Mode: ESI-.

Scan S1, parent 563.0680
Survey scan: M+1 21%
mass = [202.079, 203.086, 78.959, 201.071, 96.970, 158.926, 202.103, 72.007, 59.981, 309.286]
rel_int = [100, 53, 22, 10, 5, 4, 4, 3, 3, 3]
Peaks explained: 96.970 H2O4P-, 78.959 O3P-. Ion C16H25N2O16P2-, likely [M-H]- of C16H26N2O16P2; structure open. Retention time: 7.8 min. Collision energy 33.

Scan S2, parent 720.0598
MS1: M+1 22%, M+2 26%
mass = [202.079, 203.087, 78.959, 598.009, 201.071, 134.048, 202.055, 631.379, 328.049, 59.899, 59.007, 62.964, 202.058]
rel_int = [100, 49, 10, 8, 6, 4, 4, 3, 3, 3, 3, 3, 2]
Unknown. Retention time: 7.8 min. Collision energy 33.

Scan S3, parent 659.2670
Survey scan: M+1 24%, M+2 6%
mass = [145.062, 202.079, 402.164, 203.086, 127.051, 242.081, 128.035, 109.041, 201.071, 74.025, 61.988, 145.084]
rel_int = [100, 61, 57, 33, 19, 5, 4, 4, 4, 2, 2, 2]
Low-mass fragments fit 145.062 C5H9N2O3-, 127.051 C5H7N2O2-. Retention time: 6.9 min. Collision energy 33.

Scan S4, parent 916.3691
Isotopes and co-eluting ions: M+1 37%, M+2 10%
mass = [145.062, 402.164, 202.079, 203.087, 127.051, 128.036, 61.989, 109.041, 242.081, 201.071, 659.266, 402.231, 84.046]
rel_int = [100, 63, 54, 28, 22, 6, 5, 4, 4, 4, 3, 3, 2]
Low-mass fragments fit 145.062 C5H9N2O3-, 128.036 C5H6NO3-, 127.051 C5H7N2O2-. Retention time: 6.9 min. Collision energy 33.

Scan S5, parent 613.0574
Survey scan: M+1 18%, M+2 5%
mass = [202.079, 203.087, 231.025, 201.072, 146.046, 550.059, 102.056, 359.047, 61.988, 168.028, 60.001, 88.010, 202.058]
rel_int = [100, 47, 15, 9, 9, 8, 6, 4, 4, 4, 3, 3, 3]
Low-mass fragments fit 146.046 C5H8NO4-, 102.056 C4H8NO2-. Retention time: 7.4 min. Collision energy 33.

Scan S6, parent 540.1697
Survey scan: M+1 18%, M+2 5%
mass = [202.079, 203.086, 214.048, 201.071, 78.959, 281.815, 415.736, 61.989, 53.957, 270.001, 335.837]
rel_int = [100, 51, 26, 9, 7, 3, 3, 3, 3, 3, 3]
Candidate ion formulas, none certain: C17H35NO16P- 0.71; C28H30NO8S- 0.27. The first would be C16H34NO14P as [M+HCOO]-. Assuming C17H35NO16P-: peaks explained: 214.048 C5H13NO6P-, 78.959 O3P-. Retention time: 7.1 min. Collision energy 33.

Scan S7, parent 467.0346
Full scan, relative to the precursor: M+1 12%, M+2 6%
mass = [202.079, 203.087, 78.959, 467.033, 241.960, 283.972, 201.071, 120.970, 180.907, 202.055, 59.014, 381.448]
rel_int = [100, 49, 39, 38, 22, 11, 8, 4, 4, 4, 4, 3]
[M+Na-2H]- of C11H20N4O11P2, probably Cdp-ethanolamine, NCCOP(=O)(O)OP(=O)(O)OCC1OC(n2ccc(N)nc2=O)C(O)C1O. Class: Pyrimidine nucleotides. Another ion of the same compound would help confirm this. Retention time: 8.0 min. Collision energy 33.

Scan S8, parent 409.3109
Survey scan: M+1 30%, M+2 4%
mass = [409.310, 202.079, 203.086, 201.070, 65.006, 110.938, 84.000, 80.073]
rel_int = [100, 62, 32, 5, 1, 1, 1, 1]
Best ion formula, uncertain: C28H41O2-. Retention time: 6.7 min. Collision energy 33.

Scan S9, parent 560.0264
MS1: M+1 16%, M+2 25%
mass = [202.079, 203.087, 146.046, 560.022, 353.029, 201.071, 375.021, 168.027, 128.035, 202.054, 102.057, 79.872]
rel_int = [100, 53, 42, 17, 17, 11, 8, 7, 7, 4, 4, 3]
Low-mass fragments fit 146.046 C5H8NO4-, 128.035 C5H6NO3-. Retention time: 7.3 min. Collision energy 33.

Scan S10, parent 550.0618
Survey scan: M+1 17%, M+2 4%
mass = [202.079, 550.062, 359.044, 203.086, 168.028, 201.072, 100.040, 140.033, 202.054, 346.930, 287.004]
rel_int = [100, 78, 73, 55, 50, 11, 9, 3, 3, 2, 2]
Candidate ion formulas, none certain: C18H20N3O15S- 0.16. Low-mass fragments fit 100.040 C4H6NO2-. Retention time: 7.3 min. Collision energy 33.

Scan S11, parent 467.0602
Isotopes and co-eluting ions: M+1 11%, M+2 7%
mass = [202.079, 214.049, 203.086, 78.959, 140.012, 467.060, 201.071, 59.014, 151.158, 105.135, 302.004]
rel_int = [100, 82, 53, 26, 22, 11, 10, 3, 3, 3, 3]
Candidate ion formulas, none certain: C16H20O14P- 0.45. Retention time: 7.1 min. Collision energy 33.

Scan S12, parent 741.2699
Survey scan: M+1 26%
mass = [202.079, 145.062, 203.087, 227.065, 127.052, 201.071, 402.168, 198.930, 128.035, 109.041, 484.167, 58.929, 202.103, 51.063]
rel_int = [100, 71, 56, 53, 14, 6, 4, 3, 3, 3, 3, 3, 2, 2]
Candidate ion formulas, none certain: C26H50N2O20P- 0.54. Low-mass fragments fit 145.062 C5H9N2O3-, 127.052 C5H7N2O2-. Retention time: 6.9 min. Collision energy 33.

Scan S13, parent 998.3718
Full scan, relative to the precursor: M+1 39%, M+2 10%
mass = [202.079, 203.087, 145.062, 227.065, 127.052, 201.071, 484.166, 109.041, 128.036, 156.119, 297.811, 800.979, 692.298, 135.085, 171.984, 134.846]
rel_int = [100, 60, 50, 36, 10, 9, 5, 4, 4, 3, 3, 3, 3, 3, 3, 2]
Low-mass fragments fit 145.062 C5H9N2O3-, 127.052 C5H7N2O2-. Retention time: 6.9 min. Collision energy 33.

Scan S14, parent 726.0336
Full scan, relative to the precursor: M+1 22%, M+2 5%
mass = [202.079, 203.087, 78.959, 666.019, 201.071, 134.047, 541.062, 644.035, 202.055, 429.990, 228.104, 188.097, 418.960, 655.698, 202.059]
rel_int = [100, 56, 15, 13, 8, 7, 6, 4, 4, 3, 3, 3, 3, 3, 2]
Candidate ion formulas, none certain: C21H22N5O20P2- 0.49. Low-mass fragments fit 134.047 C5H4N5-. Retention time: 7.8 min. Collision energy 33.

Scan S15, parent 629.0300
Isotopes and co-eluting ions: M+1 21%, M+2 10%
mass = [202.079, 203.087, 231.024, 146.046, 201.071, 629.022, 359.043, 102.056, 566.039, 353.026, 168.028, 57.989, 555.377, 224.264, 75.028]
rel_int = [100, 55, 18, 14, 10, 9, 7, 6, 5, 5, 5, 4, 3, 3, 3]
Candidate ion formulas, none certain: C22H18N2O18P- 0.16. Low-mass fragments fit 146.046 C5H8NO4-, 102.056 C4H8NO2-. Retention time: 7.4 min. Collision energy 33.

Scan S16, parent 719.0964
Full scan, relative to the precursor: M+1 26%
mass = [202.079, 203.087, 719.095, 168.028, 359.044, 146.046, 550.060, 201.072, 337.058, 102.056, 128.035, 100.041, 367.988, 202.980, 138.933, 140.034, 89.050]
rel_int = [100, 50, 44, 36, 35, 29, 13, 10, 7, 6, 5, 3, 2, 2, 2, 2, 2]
Low-mass fragments fit 146.046 C5H8NO4-, 102.056 C4H8NO2-. Retention time: 7.3 min. Collision energy 33.

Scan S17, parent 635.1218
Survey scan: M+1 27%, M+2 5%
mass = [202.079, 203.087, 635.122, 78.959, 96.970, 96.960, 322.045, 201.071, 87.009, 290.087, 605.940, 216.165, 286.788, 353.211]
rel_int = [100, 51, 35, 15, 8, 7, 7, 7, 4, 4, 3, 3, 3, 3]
[M+Na-2H]- of C20H31N4O16P, probably CMP-N-acetyl-beta-neuraminate, CC(=O)NC1C(O)CC(OP(=O)(O)OCC2OC(n3ccc(N)nc3=O)C(O)C2O)(C(=O)O)OC1C(O)C(O)CO. Class: Pyrimidine nucleotides. Another ion of the same compound would help confirm this. Retention time: 7.9 min. Collision energy 33.

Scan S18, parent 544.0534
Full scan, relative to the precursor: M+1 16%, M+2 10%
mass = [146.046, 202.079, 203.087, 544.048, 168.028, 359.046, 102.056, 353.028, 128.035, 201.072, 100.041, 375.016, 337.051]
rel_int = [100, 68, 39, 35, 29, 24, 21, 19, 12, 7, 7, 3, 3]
Candidate ion formulas, none certain: C17H23NO15PS- 0.16. Low-mass fragments fit 146.046 C5H8NO4-, 128.035 C5H6NO3-, 102.056 C4H8NO2-, 100.041 C4H6NO2-. Retention time: 7.3 min. Collision energy 33.

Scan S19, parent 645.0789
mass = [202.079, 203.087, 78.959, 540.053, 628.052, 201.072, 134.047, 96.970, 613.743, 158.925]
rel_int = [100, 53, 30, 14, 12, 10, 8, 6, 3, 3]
Candidate ion formulas, none certain: C18H27N6O14P2S- 0.09. Low-mass fragments fit 134.047 C5H4N5-. The spectrum may be mixed. Retention time: 7.8 min. Collision energy 33.

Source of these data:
MS platform: Thermo Orbitrap Exploris 120
Preparation in this study: 25 mg colon homogenized in cold 80% methanol, dried, reconstituted; HILIC (BEH Amide) LC on Orbitrap Exploris 120, negative ESI, m/z 70-1050; pooled QC injected every 10 runs.
Run type: pooled QC
Sample metadata: chromatography: HILIC; ACQUITY UPLC BEH Amide (150 x 2.1 mm, 1.7 μm); material: Colon
Study: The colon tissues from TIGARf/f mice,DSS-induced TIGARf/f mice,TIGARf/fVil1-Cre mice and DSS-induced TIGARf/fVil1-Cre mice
